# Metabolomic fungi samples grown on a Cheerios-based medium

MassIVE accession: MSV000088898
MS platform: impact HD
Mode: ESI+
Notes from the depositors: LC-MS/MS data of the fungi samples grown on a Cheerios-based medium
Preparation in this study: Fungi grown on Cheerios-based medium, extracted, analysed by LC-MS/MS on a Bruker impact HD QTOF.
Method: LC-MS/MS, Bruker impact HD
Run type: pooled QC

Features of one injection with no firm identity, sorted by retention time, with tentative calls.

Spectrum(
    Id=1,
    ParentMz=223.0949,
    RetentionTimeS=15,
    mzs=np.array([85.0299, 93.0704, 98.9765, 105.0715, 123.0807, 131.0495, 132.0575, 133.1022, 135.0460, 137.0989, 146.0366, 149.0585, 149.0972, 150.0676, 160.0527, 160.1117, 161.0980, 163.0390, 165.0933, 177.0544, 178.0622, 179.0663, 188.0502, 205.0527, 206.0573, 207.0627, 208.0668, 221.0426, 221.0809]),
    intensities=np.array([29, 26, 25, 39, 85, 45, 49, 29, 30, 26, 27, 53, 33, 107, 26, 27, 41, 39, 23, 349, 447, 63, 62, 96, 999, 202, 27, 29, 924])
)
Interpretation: Tentative composition C12H15O4+. The call may need more than this one scan.

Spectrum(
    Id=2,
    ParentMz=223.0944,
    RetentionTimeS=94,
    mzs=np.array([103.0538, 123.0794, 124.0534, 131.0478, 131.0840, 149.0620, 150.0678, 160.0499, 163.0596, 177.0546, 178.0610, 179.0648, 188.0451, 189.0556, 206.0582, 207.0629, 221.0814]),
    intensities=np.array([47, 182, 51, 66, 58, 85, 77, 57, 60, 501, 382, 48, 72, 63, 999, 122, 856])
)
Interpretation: Tentative composition C12H15O4+. The call may need more than this one scan.

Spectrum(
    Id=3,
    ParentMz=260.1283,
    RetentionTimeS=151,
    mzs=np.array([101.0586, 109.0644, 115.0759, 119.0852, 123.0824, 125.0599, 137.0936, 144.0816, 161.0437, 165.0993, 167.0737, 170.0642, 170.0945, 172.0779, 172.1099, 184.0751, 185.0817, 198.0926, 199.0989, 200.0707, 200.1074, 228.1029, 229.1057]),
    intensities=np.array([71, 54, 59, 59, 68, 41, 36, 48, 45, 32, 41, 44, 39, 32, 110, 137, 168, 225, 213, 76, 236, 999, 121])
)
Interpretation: Likely formula C15H17NO3 ([M+H]+, ion C15H18NO3+).
Assigned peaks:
101.0586 C5H9O2+ (loss of C10H9NO)
109.0644 C7H9O+ (loss of C8H9NO2)
115.0759 C6H11O2+ (loss of C9H7NO)
119.0852 C9H11+ (loss of C6H7NO3)
125.0599 C7H9O2+ (loss of C8H9NO)
144.0816 C10H10N+ (loss of C5H8O3)
184.0751 C12H10NO+ (loss of C3H8O2)
200.0707 C12H10NO2+ (loss of C3H8O)
200.1074 C13H14NO+ (loss of C2H4O2)
228.1029 C14H14NO2+ (loss of CH4O)

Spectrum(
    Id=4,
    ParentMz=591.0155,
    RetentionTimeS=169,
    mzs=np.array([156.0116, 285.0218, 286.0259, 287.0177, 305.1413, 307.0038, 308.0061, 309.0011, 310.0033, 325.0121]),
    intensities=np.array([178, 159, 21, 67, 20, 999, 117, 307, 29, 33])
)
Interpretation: The ion is C20H18Cl2N8NaO4S2+.

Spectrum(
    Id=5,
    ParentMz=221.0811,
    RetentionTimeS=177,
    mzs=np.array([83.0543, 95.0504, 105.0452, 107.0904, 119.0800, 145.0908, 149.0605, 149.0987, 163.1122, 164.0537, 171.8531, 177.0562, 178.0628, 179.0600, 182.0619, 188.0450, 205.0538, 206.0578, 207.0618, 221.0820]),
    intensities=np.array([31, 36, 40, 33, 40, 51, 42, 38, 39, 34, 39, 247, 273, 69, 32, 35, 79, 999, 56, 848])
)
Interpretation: Likely formula C12H12O4 ([M+H]+, ion C12H13O4+). This scan alone may not settle the call.
Assigned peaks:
149.0605 C9H9O2+ (loss of C3H4O2)
221.0820 C12H13O4+ precursor

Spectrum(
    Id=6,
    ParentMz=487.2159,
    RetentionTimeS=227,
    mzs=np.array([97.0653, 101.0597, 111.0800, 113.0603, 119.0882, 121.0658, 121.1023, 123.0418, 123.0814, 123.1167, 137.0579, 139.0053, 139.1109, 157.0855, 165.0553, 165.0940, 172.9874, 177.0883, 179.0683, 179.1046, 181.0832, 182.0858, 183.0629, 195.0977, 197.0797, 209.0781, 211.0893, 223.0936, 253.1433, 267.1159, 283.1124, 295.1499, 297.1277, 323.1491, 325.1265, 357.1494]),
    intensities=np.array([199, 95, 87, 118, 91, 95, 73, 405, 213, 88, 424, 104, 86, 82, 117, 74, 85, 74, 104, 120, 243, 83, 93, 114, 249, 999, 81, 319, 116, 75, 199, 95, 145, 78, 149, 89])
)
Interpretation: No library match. Tentative formulas, best first: C21H36NaO11+, score 0.09. Low-mass fragments fit 123.1167 C9H15+, 113.0603 C6H9O2+, 97.0653 C6H9O+.

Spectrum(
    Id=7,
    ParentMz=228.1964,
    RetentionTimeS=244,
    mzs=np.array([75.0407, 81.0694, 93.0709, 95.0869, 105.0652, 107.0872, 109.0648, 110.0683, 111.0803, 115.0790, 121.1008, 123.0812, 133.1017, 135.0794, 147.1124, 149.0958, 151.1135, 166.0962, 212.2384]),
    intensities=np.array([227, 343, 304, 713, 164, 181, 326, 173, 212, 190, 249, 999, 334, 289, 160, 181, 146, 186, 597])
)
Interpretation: The ion is C13H26NO2+.

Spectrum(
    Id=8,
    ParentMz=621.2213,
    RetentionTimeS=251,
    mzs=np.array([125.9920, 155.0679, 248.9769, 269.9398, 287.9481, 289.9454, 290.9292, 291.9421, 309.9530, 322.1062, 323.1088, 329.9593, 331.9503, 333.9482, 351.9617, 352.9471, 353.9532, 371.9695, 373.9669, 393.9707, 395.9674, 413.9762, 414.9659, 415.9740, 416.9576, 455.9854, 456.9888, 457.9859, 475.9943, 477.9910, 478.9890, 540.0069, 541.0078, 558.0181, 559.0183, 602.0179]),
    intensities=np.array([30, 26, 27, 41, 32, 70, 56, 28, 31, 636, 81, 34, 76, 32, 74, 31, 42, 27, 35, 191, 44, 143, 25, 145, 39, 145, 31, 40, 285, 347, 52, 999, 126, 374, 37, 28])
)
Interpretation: The ion is C34H34N2NaO8+. Another ion of the same compound would help confirm this. Some main peaks are unassigned, so the spectrum may be mixed.

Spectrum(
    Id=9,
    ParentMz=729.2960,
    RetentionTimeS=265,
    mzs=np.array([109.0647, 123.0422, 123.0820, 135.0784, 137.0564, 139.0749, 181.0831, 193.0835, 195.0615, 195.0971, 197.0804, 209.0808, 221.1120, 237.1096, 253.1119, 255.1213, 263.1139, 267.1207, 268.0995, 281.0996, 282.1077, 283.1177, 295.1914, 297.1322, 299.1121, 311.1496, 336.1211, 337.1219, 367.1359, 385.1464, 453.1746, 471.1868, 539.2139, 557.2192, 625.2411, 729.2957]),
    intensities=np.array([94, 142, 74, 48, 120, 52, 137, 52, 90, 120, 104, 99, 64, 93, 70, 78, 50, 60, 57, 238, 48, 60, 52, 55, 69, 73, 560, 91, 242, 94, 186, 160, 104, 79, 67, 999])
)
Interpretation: Likely formula C32H50O17 ([M+Na]+, ion C32H50NaO17+). This scan alone may not settle the call.
Assigned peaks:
109.0647 C7H9O+
135.0784 C7H12NaO+
139.0749 C8H11O2+
193.0835 C9H14NaO3+
195.0615 C8H12NaO4+
263.1139 C11H19O7+
283.1177 C14H19O6+
295.1914 C17H27O4+
299.1121 C14H19O7+
311.1496 C16H23O6+
471.1868 C22H31O11+
625.2411 C28H42NaO14+ (loss of C4H8O3)
729.2957 C32H50NaO17+ precursor
Structure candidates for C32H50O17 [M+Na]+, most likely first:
CC(O)CC(=O)OC(C)CC(=O)OC(C)CC(=O)OC(C)CC(=O)OC(C)CC(=O)OC(C)CC(=O)OC(C)CC(=O)OC(C)CC(=O)O (in silico), p=0.17
other, p=0.83

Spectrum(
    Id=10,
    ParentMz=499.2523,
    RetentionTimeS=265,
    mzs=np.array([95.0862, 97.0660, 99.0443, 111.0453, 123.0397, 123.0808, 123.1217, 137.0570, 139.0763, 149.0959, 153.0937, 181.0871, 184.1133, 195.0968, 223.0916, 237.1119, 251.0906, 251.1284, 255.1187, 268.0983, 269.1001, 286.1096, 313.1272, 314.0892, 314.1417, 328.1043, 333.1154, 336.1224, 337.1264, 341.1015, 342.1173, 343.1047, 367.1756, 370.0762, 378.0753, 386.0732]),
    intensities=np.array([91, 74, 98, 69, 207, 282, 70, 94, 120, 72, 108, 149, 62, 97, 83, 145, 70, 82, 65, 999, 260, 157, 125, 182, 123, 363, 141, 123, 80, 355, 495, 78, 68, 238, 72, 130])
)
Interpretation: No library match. No formula scored well. Low-mass fragments fit 139.0763 C8H11O2+, 95.0862 C7H11+.

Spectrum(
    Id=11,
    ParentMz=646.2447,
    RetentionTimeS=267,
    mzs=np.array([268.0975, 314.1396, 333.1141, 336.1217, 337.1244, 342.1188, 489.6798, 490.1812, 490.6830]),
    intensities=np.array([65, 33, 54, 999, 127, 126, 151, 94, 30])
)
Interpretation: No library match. Tentative formulas, best first: C27H40N3O15+, score 0.08.

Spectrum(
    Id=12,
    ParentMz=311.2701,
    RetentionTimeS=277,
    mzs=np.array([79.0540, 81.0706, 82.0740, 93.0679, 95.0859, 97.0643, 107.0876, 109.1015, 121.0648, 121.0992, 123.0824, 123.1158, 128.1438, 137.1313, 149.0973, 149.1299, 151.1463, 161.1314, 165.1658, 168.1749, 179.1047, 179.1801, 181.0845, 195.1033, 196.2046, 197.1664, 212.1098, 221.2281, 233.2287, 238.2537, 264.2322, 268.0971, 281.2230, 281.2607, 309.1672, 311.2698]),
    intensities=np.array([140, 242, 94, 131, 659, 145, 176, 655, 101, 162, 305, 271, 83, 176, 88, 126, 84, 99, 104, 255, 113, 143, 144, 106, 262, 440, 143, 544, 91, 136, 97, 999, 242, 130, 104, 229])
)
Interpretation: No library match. No formula scored well. Low-mass fragments fit 168.1749 C11H22N+, 128.1438 C8H18N+, 109.1015 C8H13+, 95.0859 C7H11+, 81.0706 C6H9+, 79.0540 C6H7+.

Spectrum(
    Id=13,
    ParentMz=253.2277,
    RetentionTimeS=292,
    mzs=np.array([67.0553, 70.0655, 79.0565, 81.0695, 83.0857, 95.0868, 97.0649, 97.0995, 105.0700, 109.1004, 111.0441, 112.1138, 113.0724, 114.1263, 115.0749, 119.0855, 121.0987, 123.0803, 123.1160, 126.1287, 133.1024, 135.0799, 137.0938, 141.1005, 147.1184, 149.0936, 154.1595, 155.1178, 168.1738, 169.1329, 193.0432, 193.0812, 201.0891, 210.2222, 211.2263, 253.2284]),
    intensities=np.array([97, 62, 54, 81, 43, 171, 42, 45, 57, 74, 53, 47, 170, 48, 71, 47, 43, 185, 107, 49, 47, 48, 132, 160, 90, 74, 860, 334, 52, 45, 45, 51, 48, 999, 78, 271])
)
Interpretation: Tentative composition C15H29N2O+. The call may need more than this one scan.
Assigned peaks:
67.0553 C5H7+ (loss of C10H22N2O)
70.0655 C4H8N+ (loss of C11H21NO)
81.0695 C6H9+ (loss of C9H20N2O)
83.0857 C6H11+ (loss of C9H18N2O)
97.0649 C6H9O+ (loss of C9H20N2)
105.0700 C8H9+ (loss of C7H20N2O)
109.1004 C8H13+ (loss of C7H16N2O)
114.1263 C7H16N+ (loss of C8H13NO)
119.0855 C9H11+ (loss of C6H18N2O)
123.1160 C9H15+ (loss of C6H14N2O)
126.1287 C8H16N+ (loss of C7H13NO)
135.0799 C9H11O+ (loss of C6H18N2)
154.1595 C10H20N+ (loss of C5H9NO)
155.1178 C8H15N2O+ (loss of C7H14)
168.1738 C11H22N+ (loss of C4H7NO)
169.1329 C9H17N2O+ (loss of C6H12)
210.2222 C14H28N+ (loss of HNCO)
253.2284 C15H29N2O+ precursor

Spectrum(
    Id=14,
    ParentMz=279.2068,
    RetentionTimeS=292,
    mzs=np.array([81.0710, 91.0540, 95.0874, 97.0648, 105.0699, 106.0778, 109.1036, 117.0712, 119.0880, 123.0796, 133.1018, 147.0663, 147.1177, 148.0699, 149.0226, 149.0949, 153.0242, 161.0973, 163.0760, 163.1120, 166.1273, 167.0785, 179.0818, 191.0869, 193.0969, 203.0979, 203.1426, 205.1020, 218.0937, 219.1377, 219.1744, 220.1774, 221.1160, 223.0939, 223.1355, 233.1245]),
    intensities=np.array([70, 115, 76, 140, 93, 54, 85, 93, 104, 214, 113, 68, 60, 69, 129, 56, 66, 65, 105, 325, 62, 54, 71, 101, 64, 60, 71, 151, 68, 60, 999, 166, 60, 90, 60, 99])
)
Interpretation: Likely formula C16H26N2O2 ([M+H]+, ion C16H27N2O2+).
Assigned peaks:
91.0540 C7H7+ (loss of C9H20N2O2)
97.0648 C6H9O+ (loss of C10H18N2O)
105.0699 C8H9+ (loss of C8H18N2O2)
133.1018 C10H13+ (loss of C6H14N2O2)
147.1177 C11H15+ (loss of C5H12N2O2)
149.0949 C10H13O+ (loss of C6H14N2O)
163.0760 C10H11O2+ (loss of C6H16N2)
163.1120 C11H15O+ (loss of C5H12N2O)
193.0969 C10H13N2O2+ (loss of C6H14)
203.1426 C14H19O+ (loss of C2H8N2O)
219.1377 C14H19O2+ (loss of C2H8N2)
219.1744 C15H23O+ (loss of CH4N2O)

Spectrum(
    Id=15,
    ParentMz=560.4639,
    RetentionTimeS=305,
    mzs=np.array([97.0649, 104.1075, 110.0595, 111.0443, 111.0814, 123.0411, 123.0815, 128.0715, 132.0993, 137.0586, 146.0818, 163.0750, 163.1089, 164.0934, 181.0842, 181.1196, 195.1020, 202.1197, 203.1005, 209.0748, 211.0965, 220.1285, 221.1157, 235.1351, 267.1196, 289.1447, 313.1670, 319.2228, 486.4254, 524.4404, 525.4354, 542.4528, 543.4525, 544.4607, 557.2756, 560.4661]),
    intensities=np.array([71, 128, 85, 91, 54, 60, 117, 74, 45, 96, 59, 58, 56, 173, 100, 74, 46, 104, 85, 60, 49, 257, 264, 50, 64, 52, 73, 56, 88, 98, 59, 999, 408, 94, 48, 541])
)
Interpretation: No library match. No formula scored well. Precursor loses H2O to 542.4528. Low-mass fragments fit 128.0715 C6H10NO2+, 111.0814 C7H11O+, 104.1075 C5H14NO+.

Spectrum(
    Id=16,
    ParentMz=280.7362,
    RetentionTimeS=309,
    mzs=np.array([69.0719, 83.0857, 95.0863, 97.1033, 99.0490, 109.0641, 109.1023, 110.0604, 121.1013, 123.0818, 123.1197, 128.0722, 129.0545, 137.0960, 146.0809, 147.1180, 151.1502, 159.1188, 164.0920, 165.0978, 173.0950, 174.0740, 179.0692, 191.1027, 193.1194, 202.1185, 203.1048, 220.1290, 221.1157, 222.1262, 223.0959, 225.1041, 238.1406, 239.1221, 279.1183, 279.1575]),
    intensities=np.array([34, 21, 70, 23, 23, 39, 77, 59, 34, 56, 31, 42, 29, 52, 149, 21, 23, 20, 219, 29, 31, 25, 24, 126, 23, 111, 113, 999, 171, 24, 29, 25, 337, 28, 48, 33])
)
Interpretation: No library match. No formula scored well.
